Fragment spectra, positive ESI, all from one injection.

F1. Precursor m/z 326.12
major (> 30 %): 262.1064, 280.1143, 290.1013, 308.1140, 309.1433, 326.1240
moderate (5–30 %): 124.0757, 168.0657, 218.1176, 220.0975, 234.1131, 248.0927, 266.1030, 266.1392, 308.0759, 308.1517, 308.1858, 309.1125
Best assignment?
By mass alone: 168.0657 C8H10NO3+, 124.0757 C7H10NO+. No confident formula. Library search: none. RT = 2.8 min

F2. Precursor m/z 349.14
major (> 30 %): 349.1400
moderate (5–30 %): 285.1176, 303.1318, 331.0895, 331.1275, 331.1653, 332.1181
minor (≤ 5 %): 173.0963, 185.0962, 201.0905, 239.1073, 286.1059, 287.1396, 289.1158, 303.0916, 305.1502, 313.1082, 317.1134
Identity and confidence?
No confident formula. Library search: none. RT = 2.8 min

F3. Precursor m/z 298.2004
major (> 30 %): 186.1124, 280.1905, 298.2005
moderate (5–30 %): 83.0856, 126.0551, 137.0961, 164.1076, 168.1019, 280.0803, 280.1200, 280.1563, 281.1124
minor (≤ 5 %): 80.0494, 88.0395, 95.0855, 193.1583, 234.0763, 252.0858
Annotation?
By mass alone: 137.0961 C9H13O+, 126.0551 C6H8NO2+, 95.0855 C7H11+, 88.0395 C3H6NO2+, 83.0856 C6H11+, 80.0494 C5H6N+. No confident formula. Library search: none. RT = 2.2 min

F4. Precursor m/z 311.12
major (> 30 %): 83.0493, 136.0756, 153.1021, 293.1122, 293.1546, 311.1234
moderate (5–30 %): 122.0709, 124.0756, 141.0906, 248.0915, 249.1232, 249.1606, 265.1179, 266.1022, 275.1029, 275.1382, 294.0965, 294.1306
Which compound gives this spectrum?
By mass alone: 153.1021 C8H13N2O+, 141.0906 C8H13O2+, 136.0756 C8H10NO+, 124.0756 C7H10NO+, 83.0493 C5H7O+. Often a marker: 136.0756 (tyrosine immonium); isomers are possible. No confident formula. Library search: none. RT = 2.0 min

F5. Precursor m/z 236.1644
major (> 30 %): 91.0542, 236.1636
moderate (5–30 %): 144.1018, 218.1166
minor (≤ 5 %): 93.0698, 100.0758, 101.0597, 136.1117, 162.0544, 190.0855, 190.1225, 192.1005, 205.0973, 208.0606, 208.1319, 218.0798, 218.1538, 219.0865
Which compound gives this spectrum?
By mass alone: 144.1018 C7H14NO2+, 101.0597 C5H9O2+, 91.0542 C7H7+. Often a marker: 91.0542 (benzyl or tropylium); isomers are possible. No confident formula. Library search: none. RT = 2.8 min

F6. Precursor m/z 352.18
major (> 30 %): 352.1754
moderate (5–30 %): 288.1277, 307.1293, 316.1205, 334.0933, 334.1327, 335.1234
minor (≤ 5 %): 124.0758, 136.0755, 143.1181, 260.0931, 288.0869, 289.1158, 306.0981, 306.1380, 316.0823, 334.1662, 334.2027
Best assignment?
By mass alone: 143.1181 C7H15N2O+, 136.0755 C8H10NO+, 124.0758 C7H10NO+. Often a marker: 136.0755 (tyrosine immonium); isomers are possible. No confident formula. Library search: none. RT = 2.8 min

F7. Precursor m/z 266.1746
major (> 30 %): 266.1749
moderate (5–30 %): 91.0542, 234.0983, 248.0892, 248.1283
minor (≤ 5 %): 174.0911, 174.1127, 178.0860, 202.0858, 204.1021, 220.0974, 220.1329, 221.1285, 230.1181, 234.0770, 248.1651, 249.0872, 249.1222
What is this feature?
By mass alone: 174.1127 C8H16NO3+, 91.0542 C7H7+. Often a marker: 91.0542 (benzyl or tropylium); isomers are possible. No confident formula. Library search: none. RT = 2.6 min

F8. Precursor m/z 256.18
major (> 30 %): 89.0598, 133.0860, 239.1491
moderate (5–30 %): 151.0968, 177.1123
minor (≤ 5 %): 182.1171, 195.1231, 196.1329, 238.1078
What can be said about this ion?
No confident formula. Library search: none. RT = 2.5 min

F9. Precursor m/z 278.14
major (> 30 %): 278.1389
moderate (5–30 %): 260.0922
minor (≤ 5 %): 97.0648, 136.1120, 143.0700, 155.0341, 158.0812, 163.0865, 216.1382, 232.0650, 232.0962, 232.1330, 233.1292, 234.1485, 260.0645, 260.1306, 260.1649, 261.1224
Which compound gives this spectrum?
By mass alone: 158.0812 C7H12NO3+, 155.0341 C7H7O4+, 143.0700 C7H11O3+, 136.1120 C9H14N+, 97.0648 C6H9O+. No confident formula. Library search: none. RT = 2.3 min

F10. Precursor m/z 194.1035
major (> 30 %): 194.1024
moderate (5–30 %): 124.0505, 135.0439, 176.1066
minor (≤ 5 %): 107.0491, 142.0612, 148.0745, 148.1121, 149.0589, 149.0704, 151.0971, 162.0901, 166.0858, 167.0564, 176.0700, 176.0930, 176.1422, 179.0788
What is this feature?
By mass alone: 148.1121 C10H14N+, 124.0505 C5H6N3O+. No confident formula. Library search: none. RT = 2.6 min

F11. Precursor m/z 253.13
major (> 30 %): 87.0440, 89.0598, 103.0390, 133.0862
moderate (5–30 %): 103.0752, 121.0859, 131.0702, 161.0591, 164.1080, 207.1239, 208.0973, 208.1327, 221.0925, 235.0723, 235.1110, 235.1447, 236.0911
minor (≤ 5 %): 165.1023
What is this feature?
By mass alone: 133.0862 C6H13O3+, 131.0702 C6H11O3+, 121.0859 C5H13O3+, 103.0752 C5H11O2+, 103.0390 C4H7O3+, 89.0598 C4H9O2+, 87.0440 C4H7O2+. Often a marker: 133.0862 (polyethylene glycol unit), 89.0598 (polyethylene glycol unit); isomers are possible. No confident formula. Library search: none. RT = 2.6 min

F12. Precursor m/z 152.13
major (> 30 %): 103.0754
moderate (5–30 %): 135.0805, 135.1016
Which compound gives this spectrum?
By mass alone: 135.1016 C6H15O3+. No confident formula. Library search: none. RT = 2.7 min

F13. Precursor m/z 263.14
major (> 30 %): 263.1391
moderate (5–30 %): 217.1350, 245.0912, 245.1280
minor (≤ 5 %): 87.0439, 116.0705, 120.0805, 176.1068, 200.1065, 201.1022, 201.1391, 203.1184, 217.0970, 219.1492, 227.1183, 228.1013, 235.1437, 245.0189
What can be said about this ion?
By mass alone: 120.0805 C8H10N+, 116.0705 C5H10NO2+, 87.0439 C4H7O2+. No confident formula. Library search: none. RT = 2.8 min

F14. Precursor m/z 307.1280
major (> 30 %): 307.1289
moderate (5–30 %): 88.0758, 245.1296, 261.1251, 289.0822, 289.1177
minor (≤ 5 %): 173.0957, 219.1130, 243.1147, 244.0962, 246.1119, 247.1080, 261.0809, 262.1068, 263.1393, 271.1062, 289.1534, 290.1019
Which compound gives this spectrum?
By mass alone: 88.0758 C4H10NO+. No confident formula. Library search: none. RT = 2.4 min

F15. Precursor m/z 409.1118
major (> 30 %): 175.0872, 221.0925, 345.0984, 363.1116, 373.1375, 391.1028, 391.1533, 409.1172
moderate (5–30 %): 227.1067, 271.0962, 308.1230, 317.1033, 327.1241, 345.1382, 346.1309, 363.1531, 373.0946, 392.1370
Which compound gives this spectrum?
No confident formula. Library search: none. RT = 2.7 min

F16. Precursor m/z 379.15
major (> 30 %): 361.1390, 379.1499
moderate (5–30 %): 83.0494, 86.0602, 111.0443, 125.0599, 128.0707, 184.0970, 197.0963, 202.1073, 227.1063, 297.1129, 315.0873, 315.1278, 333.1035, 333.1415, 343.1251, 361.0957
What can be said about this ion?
By mass alone: 128.0707 C6H10NO2+, 125.0599 C7H9O2+, 111.0443 C6H7O2+, 86.0602 C4H8NO+, 83.0494 C5H7O+. No confident formula. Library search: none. RT = 2.8 min

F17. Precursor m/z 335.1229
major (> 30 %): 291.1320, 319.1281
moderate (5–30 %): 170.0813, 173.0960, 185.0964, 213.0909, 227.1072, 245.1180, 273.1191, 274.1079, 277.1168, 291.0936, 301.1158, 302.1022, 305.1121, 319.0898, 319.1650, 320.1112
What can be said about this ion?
By mass alone: 170.0813 C8H12NO3+. No confident formula. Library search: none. RT = 2.7 min

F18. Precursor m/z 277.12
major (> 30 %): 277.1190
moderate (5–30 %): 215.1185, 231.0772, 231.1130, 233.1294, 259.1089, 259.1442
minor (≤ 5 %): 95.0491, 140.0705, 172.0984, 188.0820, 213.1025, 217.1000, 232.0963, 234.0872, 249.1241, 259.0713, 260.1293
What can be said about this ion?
By mass alone: 140.0705 C7H10NO2+, 95.0491 C6H7O+. No confident formula. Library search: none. RT = 2.4 min

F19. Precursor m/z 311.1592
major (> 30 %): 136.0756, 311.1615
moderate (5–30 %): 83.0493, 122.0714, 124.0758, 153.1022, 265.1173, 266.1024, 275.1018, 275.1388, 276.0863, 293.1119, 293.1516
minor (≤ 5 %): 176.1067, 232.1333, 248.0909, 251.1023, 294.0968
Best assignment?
By mass alone: 153.1022 C8H13N2O+, 136.0756 C8H10NO+, 124.0758 C7H10NO+, 122.0714 C6H8N3+, 83.0493 C5H7O+. Often a marker: 136.0756 (tyrosine immonium); isomers are possible. No confident formula. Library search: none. RT = 2.0 min

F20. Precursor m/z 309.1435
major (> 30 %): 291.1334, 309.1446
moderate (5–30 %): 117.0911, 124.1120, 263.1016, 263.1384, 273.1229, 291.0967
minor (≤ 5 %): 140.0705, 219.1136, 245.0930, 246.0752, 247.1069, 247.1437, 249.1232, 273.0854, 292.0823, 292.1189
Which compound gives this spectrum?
By mass alone: 140.0705 C7H10NO2+, 124.1120 C8H14N+, 117.0911 C6H13O2+. No confident formula. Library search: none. RT = 2.2 min

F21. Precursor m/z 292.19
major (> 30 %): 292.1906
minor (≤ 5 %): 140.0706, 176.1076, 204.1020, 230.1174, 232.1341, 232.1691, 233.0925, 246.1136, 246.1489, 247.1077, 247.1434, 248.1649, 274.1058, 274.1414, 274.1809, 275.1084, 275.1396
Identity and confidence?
By mass alone: 140.0706 C7H10NO2+. No confident formula. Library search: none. RT = 2.7 min

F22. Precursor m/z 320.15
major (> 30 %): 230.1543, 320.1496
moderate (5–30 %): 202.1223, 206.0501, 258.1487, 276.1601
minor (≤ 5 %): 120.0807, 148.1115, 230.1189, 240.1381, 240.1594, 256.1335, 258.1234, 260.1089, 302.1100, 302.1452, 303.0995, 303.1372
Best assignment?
No confident formula. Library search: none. RT = 2.5 min

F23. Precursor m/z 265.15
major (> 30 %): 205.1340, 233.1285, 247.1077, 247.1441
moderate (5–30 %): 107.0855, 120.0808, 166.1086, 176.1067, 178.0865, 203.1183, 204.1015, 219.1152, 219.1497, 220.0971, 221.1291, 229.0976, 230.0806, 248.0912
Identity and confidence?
By mass alone: 166.1086 C7H12N5+, 120.0808 C8H10N+. No confident formula. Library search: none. RT = 2.7 min

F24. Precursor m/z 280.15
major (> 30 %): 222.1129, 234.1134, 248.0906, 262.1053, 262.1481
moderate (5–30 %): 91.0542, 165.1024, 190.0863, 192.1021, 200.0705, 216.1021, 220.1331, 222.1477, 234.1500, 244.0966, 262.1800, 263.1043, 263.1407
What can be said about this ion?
No confident formula. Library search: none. RT = 2.5 min

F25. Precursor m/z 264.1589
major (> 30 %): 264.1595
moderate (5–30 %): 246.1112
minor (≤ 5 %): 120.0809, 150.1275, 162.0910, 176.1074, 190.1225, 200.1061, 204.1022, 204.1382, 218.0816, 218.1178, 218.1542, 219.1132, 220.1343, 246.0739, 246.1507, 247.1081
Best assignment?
By mass alone: 150.1275 C10H16N+, 120.0809 C8H10N+. No confident formula. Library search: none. RT = 2.3 min

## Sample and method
Source given for the study: environmental samples
Instrument: Q Exactive
Preparation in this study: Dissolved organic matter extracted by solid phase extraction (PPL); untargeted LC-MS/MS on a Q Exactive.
Extract: solid phase extraction PPL
Setting: coral reef incubation experiment
Material: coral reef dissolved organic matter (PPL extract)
Title: Coral reef DOM - REACTOME Hawaii 2017
Tags: Coral, Incubation, Marine DOM
